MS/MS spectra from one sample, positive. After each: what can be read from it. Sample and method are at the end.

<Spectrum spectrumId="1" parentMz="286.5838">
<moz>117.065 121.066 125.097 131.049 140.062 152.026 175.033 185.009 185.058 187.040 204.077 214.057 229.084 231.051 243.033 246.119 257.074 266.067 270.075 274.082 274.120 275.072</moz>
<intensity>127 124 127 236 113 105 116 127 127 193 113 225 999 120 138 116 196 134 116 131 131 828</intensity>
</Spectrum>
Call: Not annotated. Retention 8.0 min.

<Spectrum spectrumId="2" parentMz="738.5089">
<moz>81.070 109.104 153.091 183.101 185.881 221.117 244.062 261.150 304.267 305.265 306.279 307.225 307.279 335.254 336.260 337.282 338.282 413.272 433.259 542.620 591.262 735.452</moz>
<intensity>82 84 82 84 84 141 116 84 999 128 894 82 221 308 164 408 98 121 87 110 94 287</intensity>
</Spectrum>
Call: Tentative composition C41H73NO8P+. A better scan would help confirm this. Much of the strong signal is not assigned to this ion. Retention 11.2 min.

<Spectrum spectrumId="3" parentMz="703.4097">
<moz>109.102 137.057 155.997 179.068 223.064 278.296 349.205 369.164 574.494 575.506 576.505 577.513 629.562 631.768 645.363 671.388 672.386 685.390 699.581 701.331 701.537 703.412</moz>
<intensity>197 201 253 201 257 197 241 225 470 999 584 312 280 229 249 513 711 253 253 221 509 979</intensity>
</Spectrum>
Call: Fragments with one fitting formula: 109.102 C8H13+. Retention 13.0 min.

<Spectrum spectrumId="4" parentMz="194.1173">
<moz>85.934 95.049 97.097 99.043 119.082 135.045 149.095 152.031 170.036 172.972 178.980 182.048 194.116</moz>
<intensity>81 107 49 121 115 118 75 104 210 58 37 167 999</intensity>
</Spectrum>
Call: Tentative composition C11H16NO2+. Retention 10.9 min.

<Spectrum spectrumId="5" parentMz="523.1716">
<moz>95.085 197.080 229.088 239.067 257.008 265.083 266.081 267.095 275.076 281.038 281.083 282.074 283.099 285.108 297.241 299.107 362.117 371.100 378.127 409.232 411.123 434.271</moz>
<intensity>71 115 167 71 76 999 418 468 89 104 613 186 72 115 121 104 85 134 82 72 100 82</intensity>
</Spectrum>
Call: Ranked ion formulas (unconfirmed): C22H32N2NaO9S+ (89% of fragment height). Retention 8.4 min.

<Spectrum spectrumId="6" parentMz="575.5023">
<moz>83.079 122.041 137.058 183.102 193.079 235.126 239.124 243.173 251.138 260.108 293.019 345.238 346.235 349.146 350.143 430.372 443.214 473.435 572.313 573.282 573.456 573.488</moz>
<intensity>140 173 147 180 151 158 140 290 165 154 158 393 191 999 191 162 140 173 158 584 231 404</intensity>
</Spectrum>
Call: Unassigned. Retention 12.8 min.

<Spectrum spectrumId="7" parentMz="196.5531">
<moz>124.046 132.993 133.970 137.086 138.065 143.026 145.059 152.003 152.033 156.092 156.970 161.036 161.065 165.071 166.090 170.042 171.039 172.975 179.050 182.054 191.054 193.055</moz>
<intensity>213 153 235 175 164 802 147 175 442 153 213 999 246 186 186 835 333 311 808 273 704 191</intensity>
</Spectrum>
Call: Unassigned. Retention 10.0 min.

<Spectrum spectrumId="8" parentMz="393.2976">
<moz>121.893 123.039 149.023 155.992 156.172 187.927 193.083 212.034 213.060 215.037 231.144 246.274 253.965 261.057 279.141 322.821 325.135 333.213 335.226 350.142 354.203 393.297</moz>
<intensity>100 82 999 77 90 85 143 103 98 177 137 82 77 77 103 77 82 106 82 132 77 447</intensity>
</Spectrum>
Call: Tentative composition C22H42NaO4+. Retention 11.3 min.

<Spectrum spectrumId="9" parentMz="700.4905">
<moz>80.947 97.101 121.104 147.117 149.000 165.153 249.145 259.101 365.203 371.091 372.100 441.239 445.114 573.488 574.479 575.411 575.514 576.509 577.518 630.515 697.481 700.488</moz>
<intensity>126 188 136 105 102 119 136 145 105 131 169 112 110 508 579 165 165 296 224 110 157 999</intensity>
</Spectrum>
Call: Tentative composition C38H71NO8P+. Retention 11.9 min.

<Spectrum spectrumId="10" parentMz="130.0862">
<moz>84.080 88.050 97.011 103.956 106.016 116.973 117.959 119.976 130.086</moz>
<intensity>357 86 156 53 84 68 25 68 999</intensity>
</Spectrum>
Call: Likely formula C6H11NO2 ([M+H]+, ion C6H12NO2+). Retention 12.8 min.

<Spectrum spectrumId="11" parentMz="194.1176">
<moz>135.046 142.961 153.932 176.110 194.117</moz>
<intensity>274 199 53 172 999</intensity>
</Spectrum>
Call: Composition C11H16NO2+; not identified further. Retention 11.3 min.

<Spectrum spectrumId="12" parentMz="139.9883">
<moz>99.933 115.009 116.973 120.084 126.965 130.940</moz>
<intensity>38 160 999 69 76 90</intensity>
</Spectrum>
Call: Reads as inorganic or metal-containing ion. Estimated probability 0.65. Retention 10.1 min.

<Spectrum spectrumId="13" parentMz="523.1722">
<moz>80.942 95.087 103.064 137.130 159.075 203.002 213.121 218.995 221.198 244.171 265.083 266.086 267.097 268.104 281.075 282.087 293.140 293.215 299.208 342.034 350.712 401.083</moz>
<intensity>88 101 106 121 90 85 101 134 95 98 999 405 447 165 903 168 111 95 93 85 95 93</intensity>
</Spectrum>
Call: Ranked ion formulas (unconfirmed): C22H32N2NaO9S+ (78% of fragment height). Retention 10.0 min.

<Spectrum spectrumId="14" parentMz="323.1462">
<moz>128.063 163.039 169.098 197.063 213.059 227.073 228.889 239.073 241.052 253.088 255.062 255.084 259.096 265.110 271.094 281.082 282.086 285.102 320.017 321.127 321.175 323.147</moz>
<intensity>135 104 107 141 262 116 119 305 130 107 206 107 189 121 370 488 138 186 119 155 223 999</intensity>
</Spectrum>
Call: Losses from the precursor: C5H8 to 255.084. Retention 11.9 min.

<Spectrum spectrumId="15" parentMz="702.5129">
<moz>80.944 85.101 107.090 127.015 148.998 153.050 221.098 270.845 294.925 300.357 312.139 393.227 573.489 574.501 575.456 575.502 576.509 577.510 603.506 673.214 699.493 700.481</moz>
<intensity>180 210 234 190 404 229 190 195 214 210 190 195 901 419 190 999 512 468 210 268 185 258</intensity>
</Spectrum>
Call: Tentative composition C39H74O8P+. What was isolated is the M+1 isotope of that ion. Retention 12.7 min.

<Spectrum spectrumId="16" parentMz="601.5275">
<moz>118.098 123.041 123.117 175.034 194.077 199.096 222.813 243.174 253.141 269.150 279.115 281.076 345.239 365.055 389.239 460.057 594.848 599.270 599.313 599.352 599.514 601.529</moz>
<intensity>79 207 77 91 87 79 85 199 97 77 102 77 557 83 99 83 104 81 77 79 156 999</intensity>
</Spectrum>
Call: Fragments with one fitting formula: 123.117 C9H15+, 118.098 C4H12N3O+. Retention 12.5 min.

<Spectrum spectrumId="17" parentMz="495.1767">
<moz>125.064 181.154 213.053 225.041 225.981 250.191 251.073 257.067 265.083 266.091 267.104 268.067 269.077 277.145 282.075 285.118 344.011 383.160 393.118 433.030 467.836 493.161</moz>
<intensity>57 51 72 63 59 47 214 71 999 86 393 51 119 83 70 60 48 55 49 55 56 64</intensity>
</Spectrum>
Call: Ranked ion formulas (unconfirmed): C18H31N4O10S+ (85% of fragment height). Retention 9.1 min.

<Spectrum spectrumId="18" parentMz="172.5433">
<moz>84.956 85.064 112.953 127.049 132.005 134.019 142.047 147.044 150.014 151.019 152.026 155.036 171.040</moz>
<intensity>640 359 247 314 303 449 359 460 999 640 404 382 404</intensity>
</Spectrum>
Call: Not annotated. Retention 8.3 min.

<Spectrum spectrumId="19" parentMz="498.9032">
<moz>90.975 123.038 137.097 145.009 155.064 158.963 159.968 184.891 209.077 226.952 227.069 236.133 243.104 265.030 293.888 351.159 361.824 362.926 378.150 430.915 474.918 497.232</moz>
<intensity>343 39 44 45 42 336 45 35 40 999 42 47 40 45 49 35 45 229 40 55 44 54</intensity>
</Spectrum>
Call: Reads as inorganic or metal-containing ion. Estimated probability 0.80. Retention 14.6 min.

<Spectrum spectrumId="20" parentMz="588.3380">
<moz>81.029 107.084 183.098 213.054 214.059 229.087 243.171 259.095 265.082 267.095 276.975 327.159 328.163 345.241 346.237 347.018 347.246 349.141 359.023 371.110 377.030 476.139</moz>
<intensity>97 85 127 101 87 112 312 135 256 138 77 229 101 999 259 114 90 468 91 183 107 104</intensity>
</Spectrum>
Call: Tentative composition C35H48NaO6+. What was isolated is the M+1 isotope of that ion. Estimated probability 0.56. Retention 15.0 min.

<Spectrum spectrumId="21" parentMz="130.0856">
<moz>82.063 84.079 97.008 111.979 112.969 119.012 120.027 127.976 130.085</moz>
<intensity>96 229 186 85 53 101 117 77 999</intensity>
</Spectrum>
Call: Tentative composition C6H12NO2+. A better scan would help confirm this. Retention 11.3 min.

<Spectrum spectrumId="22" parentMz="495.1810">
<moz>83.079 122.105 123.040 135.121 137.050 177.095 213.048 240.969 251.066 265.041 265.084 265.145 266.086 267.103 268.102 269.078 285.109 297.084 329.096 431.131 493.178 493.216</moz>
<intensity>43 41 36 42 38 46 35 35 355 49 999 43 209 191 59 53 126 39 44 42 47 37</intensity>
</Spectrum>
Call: Ranked ion formulas (unconfirmed): C19H31N2O13+ (76% of fragment height). Retention 9.8 min.

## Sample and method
Mass spectrometer: maXis 4G
Study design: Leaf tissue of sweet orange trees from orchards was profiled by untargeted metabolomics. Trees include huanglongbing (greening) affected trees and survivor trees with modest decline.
This injection: method: maXis 4G LC-MS; run type: blank
Data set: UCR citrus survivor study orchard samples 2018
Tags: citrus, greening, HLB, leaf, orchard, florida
